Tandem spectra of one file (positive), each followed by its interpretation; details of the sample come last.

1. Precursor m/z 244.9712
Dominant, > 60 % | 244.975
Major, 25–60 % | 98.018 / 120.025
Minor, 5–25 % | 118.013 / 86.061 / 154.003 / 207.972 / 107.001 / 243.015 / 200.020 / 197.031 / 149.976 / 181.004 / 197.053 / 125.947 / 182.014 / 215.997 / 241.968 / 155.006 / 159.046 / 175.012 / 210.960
Not annotated. tR 3.6 min.

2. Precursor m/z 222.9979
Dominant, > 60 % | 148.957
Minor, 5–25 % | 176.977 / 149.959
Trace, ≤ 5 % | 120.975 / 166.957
Likely inorganic or metal-containing ion. tR 3.5 min.

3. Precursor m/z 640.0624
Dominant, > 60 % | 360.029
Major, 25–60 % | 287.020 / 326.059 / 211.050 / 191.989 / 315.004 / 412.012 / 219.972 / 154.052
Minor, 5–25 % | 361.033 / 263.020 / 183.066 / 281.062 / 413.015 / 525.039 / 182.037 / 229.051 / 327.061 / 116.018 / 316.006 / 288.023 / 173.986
Tentative formulas, best first: C22H26NO17S2+, score 0.30. tR 3.3 min.

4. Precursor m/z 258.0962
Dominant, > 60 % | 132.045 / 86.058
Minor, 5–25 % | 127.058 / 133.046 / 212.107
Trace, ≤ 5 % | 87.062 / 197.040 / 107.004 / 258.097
By mass alone: 86.058 C4H8NO+. Tentative formulas, best first: C15H16NOS+, score 0.41. tR 3.8 min.

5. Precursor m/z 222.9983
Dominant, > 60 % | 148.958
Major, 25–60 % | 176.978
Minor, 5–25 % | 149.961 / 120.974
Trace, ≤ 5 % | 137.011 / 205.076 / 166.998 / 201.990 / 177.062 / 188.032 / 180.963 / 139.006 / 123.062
Likely inorganic or metal-containing ion. tR 3.6 min.

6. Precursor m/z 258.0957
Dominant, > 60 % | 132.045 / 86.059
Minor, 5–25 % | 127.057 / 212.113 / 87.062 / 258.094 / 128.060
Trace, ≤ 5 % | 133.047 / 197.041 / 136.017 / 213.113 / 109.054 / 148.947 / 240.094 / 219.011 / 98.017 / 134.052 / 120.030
By mass alone: 86.059 C4H8NO+. Tentative formulas, best first: C15H16NOS+, score 0.55. Top candidate: [M+H]+ of C15H15NOS. tR 3.7 min.

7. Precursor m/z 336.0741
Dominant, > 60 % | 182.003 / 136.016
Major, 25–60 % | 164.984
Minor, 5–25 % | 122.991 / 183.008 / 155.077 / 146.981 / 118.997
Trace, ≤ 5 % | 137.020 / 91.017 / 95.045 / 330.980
Tentative formulas, best first: C12H18NO8S+, score 0.21. tR 3.8 min.

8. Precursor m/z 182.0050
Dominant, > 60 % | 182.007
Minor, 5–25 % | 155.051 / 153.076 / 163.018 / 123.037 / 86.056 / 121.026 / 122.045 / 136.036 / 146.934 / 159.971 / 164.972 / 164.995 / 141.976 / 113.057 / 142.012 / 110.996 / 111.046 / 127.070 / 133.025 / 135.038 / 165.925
By mass alone: 142.012 C5H4NO4+. tR 4.1 min.

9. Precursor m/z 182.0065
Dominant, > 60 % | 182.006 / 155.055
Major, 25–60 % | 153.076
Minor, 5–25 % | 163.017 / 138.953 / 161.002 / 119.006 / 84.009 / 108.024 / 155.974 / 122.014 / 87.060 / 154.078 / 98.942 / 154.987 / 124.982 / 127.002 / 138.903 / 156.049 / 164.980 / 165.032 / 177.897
Losses from the precursor: NH3 to 164.980. By mass alone: 84.009 C3H2NO2+. tR 4.1 min.

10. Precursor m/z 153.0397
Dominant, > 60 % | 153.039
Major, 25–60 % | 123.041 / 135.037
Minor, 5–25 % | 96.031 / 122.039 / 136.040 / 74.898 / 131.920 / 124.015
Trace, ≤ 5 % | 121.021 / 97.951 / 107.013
Tentative composition C5H5N4O2+. A better scan would help confirm this. tR 4.2 min.

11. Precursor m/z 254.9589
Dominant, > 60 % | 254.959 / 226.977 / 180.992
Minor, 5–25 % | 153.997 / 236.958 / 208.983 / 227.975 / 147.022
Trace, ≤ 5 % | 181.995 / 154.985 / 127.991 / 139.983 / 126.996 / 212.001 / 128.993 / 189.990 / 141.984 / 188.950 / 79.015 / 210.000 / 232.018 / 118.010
Likely inorganic or metal-containing ion. tR 3.2 min.

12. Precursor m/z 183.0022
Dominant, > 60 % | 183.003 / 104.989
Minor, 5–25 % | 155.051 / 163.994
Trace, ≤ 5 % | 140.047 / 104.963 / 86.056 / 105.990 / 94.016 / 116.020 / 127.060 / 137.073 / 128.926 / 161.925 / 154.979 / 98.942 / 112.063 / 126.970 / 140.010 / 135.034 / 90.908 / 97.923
Likely inorganic or metal-containing ion. A better scan would help confirm this. tR 3.8 min.

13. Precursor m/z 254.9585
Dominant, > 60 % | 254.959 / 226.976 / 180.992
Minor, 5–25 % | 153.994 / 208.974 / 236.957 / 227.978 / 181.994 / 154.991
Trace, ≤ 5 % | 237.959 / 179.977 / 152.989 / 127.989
Likely inorganic or metal-containing ion. tR 3.1 min.

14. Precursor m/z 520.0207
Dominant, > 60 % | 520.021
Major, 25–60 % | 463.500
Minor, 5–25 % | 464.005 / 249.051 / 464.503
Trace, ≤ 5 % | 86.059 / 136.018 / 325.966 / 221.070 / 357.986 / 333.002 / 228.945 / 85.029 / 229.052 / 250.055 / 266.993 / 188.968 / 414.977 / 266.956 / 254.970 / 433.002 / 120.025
By mass alone: 86.059 C4H8NO+, 85.029 C4H5O2+. tR 3.7 min.

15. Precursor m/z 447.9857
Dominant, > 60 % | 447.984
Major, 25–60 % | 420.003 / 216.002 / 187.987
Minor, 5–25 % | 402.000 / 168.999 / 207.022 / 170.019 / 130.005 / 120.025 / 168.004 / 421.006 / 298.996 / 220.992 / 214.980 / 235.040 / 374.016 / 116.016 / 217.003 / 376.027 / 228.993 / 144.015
Likely metal adduct ion. tR 3.3 min.

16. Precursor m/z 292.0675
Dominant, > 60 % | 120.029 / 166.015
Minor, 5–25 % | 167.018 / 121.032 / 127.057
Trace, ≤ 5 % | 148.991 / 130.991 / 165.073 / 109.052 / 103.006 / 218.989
Tentative formulas, best first: C11H18NO4S2+, score 0.21. tR 3.8 min.

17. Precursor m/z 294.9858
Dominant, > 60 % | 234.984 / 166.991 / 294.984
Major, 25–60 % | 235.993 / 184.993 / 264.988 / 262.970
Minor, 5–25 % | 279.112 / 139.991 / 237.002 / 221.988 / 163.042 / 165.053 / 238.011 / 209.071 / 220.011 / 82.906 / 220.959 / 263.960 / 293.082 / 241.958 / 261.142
Tentative formulas, best first: C5H10N2NaO7P2+, score 0.13. tR 4.0 min.

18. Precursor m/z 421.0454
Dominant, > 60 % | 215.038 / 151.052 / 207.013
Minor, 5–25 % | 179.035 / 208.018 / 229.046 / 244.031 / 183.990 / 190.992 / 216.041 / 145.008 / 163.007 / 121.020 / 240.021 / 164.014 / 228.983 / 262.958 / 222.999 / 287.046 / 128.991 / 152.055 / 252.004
Tentative formulas, best first: C16H13N4O8S+, score 0.10. tR 2.9 min.

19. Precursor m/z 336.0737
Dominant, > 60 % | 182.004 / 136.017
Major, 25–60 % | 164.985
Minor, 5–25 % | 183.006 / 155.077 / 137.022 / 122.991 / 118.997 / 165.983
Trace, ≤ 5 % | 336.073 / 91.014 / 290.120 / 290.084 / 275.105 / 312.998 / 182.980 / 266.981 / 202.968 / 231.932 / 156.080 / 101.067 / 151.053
Tentative formulas, best first: C12H18NO8S+, score 0.11. tR 3.8 min.

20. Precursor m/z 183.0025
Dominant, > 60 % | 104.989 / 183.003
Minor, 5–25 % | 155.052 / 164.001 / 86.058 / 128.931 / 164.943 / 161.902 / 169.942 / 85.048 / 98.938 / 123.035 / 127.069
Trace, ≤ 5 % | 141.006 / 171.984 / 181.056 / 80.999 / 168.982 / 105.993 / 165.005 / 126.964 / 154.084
Likely inorganic or metal-containing ion. A better scan would help confirm this. tR 3.8 min.

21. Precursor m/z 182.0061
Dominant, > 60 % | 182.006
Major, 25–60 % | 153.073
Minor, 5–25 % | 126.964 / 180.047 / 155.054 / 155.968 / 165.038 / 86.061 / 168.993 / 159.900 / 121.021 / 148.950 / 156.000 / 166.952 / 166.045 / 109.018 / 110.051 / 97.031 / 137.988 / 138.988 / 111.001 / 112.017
Unknown. tR 4.2 min.

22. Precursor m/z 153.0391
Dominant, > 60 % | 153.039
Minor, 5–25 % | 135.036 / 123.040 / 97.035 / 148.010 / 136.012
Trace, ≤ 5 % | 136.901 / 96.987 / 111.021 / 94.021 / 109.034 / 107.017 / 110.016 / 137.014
Losses from the precursor: NH3 to 136.012. Tentative composition C5H5N4O2+. A better scan would help confirm this. tR 4.1 min.

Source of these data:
Organism listed for the study: Escherichia coli
Mass spectrometer: maXis 4G
Extract: solid-phase extraction, methanol eluate
Medium: tryptic soy broth
Material: culture supernatant
Project: AMG Bloom Attack
MassIVE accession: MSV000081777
